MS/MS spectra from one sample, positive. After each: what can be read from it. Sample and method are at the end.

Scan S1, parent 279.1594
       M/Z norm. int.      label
  279.1574         60 precursor
  149.0236       1000  C8H5O3+
Assignment: [M+H]+ of C16H22O4; a weak lead is Dibutyl phthalate, CCCCOC(=O)c1ccccc1C(=O)OCCCC or something close to it. Class: Benzene and substituted derivatives. Confidence 0.52. Retention 14.1 min.
Structure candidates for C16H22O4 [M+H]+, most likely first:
  Dibutyl phthalate, CCCCOC(=O)c1ccccc1C(=O)OCCCC, p=0.52
  Diisobutyl phthalate, CC(C)COC(=O)c1ccccc1C(=O)OCC(C)C, p=0.07
  MEHP, CCCCC(CC)COC(=O)c1ccccc1C(=O)O, p=0.05
  something else, p=0.36

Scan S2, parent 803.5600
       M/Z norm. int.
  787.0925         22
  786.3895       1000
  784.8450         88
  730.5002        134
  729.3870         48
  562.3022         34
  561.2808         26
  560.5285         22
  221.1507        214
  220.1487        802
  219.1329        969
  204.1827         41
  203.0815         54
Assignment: Tentative composition C48H73N4O6+. The selected precursor is its M+2 isotope peak. Retention 14.2 min.

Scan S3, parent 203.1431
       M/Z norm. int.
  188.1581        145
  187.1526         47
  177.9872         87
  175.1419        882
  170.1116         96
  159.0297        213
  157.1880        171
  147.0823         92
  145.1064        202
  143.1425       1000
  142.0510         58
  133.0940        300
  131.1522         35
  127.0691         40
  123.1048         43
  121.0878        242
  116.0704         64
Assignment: Tentative composition C14H19O+. This scan alone may not settle the call. Retention 14.2 min.

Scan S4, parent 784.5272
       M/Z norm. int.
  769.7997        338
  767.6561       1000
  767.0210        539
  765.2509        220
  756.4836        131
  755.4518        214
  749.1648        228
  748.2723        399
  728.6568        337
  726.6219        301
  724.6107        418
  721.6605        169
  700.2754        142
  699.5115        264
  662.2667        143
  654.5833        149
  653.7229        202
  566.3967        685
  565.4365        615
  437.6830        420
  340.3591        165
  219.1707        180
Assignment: Tentative composition C48H70N3O6+. Another ion of the same compound would help confirm this. Some main peaks are unassigned, so the spectrum may be mixed. Retention 14.3 min.

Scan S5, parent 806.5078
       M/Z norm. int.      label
  806.5089       1000 precursor
  588.3422        172
  370.1745        238 C18H25N3NaO4+
  241.1567         50 C15H22NaO+
  219.1747         51 C15H23O+
  152.0070         61 C3H3N3NaO3+
Assignment: [M+Na]+ of C48H69N3O6; a weak lead is CC(C)Cc1cc(Cn2c(=O)n(Cc3cc(CC(C)C)c(O)c(C(C)(C)C)c3)c(=O)n(Cc3cc(CC(C)C)c(O)c(C(C)(C)C)c3)c2=O)cc(C(C)(C)C)c1O or something close to it. Class: Benzene and substituted derivatives. Confidence 0.51. Retention 14.3 min.
Structure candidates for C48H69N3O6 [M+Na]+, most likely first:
  Irganox 3114, CC(C)(C)c1cc(Cn2c(=O)n(Cc3cc(C(C)(C)C)c(O)c(C(C)(C)C)c3)c(=O)n(Cc3cc(C(C)(C)C)c(O)c(C(C)(C)C)c3)c2=O)cc(C(C)(C)C)c1O, p=0.30
  CC(C)Cc1cc(Cn2c(=O)n(Cc3cc(CC(C)C)c(O)c(C(C)(C)C)c3)c(=O)n(Cc3cc(CC(C)C)c(O)c(C(C)(C)C)c3)c2=O)cc(C(C)(C)C)c1O, p=0.03
  something else, p=0.67

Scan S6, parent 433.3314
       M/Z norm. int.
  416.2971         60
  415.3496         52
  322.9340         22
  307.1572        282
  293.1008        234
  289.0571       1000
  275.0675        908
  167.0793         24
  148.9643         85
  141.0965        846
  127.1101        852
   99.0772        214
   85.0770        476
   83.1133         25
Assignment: Tentative composition C27H45O4+. This scan alone may not settle the call. Some main peaks are unassigned, so the spectrum may be mixed. Retention 14.4 min.

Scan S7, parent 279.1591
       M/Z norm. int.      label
  279.1552         61
  149.0236       1000  C8H5O3+
Assignment: [M+H]+ of C16H22O4; a weak lead is Dibutyl phthalate, CCCCOC(=O)c1ccccc1C(=O)OCCCC or something close to it. Confidence 0.52. Retention 14.4 min.
Structure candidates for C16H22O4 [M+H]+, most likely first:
  Dibutyl phthalate, CCCCOC(=O)c1ccccc1C(=O)OCCCC, p=0.52
  Diisobutyl phthalate, CC(C)COC(=O)c1ccccc1C(=O)OCC(C)C, p=0.06
  Octyl hydrogen phthalate, CCCCCCCCOC(=O)c1ccccc1C(=O)O, p=0.04
  something else, p=0.38

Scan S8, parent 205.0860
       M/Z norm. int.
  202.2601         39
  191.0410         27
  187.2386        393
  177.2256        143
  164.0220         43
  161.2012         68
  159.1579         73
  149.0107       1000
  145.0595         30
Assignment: Tentative composition C12H13O3+. This scan alone may not settle the call. Some main peaks are unassigned, so the spectrum may be mixed. Retention 14.5 min.

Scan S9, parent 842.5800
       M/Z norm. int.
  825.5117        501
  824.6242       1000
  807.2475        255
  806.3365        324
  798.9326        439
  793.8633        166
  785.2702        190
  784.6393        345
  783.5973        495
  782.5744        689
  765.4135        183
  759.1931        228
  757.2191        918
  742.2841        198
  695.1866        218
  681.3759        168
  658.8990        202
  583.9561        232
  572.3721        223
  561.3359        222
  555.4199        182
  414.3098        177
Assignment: Tentative composition C50H76N5O6+. Another ion of the same compound would help confirm this. Some main peaks are unassigned, so the spectrum may be mixed. Retention 14.5 min.

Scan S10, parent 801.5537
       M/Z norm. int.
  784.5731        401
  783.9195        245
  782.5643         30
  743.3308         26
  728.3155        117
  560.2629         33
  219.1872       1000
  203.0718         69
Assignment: Tentative composition C48H73N4O6+. This scan alone may not settle the call. Retention 14.5 min.

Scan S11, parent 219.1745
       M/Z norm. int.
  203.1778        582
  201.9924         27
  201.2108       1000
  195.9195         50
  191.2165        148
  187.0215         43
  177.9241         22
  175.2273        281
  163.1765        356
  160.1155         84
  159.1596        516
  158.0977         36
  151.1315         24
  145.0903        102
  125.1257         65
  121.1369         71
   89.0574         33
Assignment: Tentative composition C15H23O+. This scan alone may not settle the call. Retention 14.5 min.

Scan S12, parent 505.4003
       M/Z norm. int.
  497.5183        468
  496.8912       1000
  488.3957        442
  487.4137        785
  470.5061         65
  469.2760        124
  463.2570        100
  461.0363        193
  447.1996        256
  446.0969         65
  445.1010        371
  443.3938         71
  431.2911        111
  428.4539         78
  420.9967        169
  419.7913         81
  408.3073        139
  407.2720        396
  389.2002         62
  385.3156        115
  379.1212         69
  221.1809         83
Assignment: Tentative composition C30H53N2O4+. This scan alone may not settle the call. Some main peaks are unassigned, so the spectrum may be mixed. Retention 14.7 min.

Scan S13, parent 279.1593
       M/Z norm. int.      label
  149.0236       1000  C8H5O3+
Assignment: [M+H]+ of C16H22O4; a weak lead is Diisobutyl phthalate, CC(C)COC(=O)c1ccccc1C(=O)OCC(C)C or something close to it. Confidence 0.52. Retention 14.8 min.
Structure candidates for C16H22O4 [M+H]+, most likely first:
  Diisobutyl phthalate, CC(C)COC(=O)c1ccccc1C(=O)OCC(C)C, p=0.52
  Dibutyl phthalate, CCCCOC(=O)c1ccccc1C(=O)OCCCC, p=0.07
  MEHP, CCCCC(CC)COC(=O)c1ccccc1C(=O)O, p=0.04
  Octyl hydrogen phthalate, CCCCCCCCOC(=O)c1ccccc1C(=O)O, p=0.03
  something else, p=0.34

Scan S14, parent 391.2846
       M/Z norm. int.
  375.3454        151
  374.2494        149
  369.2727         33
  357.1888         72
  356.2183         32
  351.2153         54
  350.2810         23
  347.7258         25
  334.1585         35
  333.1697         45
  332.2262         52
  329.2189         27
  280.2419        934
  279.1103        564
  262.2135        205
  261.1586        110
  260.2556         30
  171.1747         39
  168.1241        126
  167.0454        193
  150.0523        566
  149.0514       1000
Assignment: Tentative composition C24H39O4+. This scan alone may not settle the call. Some main peaks are unassigned, so the spectrum may be mixed. Retention 14.9 min.

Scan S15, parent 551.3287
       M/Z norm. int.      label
  495.2671        160 C30H40O4P+ (C4H8 lost)
  439.2043       1000 C26H32O4P+
  383.1417        291 C22H24O4P+
  327.0789         30
Assignment: Tentatively bis(2,4-ditert-butylphenyl) phenyl phosphate, CC(C)(C)c1ccc(OP(=O)(Oc2ccccc2)Oc2ccc(C(C)(C)C)cc2C(C)(C)C)c(C(C)(C)C)c1 (C34H47O4P, [M+H]+). Confidence 0.55. Retention 15.0 min.
Structure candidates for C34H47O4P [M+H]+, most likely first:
  bis(2,4-ditert-butylphenyl) phenyl phosphate, CC(C)(C)c1ccc(OP(=O)(Oc2ccccc2)Oc2ccc(C(C)(C)C)cc2C(C)(C)C)c(C(C)(C)C)c1, p=0.55
  something else, p=0.45

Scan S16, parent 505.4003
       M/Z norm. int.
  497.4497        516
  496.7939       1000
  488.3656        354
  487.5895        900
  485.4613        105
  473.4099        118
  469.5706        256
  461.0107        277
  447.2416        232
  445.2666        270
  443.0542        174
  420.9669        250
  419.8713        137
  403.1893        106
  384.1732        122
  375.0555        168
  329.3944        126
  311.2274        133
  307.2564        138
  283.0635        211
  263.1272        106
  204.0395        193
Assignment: Tentative composition C30H53N2O4+. This scan alone may not settle the call. Some main peaks are unassigned, so the spectrum may be mixed. Retention 15.0 min.

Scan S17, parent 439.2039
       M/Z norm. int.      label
  439.2033        554 precursor
  383.1418       1000 C22H24O4P+ (C4H8 lost)
  327.0789        604 C18H16O4P+
Assignment: Ion C26H32O4P+, likely [M+H]+ of C26H31O4P; structure open. Confidence 0.78. Retention 15.1 min.
Structure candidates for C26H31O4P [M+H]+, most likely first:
  bis(4-tert-butylphenyl) phenyl phosphate, CC(C)(C)c1ccc(OP(=O)(Oc2ccccc2)Oc2ccc(C(C)(C)C)cc2)cc1, p=0.30
  bis(2-tert-butylphenyl) phenyl phosphate, CC(C)(C)c1ccccc1OP(=O)(Oc1ccccc1)Oc1ccccc1C(C)(C)C, p=0.12
  (2,4-ditert-butylphenyl) diphenyl phosphate, CC(C)(C)c1ccc(OP(=O)(Oc2ccccc2)Oc2ccccc2)c(C(C)(C)C)c1, p=0.03
  something else, p=0.55

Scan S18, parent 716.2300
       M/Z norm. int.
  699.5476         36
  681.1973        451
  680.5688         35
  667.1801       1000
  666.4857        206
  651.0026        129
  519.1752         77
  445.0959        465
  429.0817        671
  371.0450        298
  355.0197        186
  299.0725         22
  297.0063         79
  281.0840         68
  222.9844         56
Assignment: Likely siloxane background ion. This scan alone may not settle the call. Confidence 0.93. Retention 15.1 min.

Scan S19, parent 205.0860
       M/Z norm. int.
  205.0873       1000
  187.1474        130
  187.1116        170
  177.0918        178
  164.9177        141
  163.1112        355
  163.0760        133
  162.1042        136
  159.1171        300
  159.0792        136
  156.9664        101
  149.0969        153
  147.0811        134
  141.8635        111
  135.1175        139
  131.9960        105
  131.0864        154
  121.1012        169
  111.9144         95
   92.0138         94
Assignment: Tentative composition C12H13O3+. Retention 15.1 min.

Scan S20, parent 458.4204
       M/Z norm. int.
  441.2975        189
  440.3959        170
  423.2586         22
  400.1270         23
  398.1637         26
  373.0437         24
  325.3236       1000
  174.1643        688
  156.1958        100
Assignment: Ion formula C27H56NO4+; adduct and structure open. This scan alone may not settle the call. Retention 15.2 min.

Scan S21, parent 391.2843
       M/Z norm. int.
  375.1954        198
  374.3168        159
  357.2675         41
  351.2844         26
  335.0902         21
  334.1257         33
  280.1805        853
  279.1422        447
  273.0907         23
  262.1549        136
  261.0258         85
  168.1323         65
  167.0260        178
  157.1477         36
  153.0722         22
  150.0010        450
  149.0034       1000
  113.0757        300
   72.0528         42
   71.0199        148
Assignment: Tentative composition C24H39O4+. This scan alone may not settle the call. Some main peaks are unassigned, so the spectrum may be mixed. Retention 15.4 min.

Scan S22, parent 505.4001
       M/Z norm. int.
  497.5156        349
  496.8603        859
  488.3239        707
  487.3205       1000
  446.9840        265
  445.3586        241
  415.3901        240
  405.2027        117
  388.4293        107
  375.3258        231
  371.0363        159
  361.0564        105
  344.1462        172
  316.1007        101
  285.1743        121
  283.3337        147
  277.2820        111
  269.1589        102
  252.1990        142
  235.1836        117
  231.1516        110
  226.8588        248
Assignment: Tentative composition C30H53N2O4+. This scan alone may not settle the call. Some main peaks are unassigned, so the spectrum may be mixed. Retention 15.4 min.

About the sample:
MS platform: LTQ Velos ETD
Sample: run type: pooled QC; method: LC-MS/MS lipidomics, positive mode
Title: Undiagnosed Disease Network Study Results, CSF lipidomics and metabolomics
